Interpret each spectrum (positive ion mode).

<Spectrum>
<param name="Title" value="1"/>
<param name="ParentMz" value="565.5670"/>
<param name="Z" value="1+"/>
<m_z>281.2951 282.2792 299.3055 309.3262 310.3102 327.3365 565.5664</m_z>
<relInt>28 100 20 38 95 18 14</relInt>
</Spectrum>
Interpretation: Peaks explained: 327.3365 C20H43N2O+, 310.3102 C20H40NO+, 309.3262 C20H41N2+, 299.3055 C18H39N2O+, 282.2792 C18H36NO+, 281.2951 C18H37N2+. Tentatively N-[2-(hexadecanoylamino)ethyl]octadecanamide, CCCCCCCCCCCCCCCCCC(=O)NCCNC(=O)CCCCCCCCCCCCCCC or a related isomer (C36H72N2O2, [M+H]+). (p = 0.51). Observed at 19.4 min.
Possible structures for C36H72N2O2 [M+H]+ (probability): N-[2-(hexadecanoylamino)ethyl]octadecanamide, CCCCCCCCCCCCCCCCCC(=O)NCCNC(=O)CCCCCCCCCCCCCCC 51%; other 49%

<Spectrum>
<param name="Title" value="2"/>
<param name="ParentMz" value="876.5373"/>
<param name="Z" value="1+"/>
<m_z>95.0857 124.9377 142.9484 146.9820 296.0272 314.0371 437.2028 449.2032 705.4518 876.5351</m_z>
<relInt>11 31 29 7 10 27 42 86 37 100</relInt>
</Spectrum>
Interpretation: Low-mass fragments fit 95.0857 C7H11+. Observed at 19.5 min.

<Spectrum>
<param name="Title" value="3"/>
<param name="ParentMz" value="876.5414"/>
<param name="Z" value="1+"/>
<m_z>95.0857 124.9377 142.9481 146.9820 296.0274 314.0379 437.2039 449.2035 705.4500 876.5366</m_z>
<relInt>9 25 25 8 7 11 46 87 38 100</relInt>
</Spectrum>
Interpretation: Low-mass fragments fit 95.0857 C7H11+. Observed at 19.4 min.

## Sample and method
Species: Serratia plymuthica
MS platform: Q-Exactive
Preparation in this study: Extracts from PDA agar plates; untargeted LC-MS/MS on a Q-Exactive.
Treatment: monoculture
Medium: PDA agar
Dataset: Fusarium - Serratia Interaction
Tags: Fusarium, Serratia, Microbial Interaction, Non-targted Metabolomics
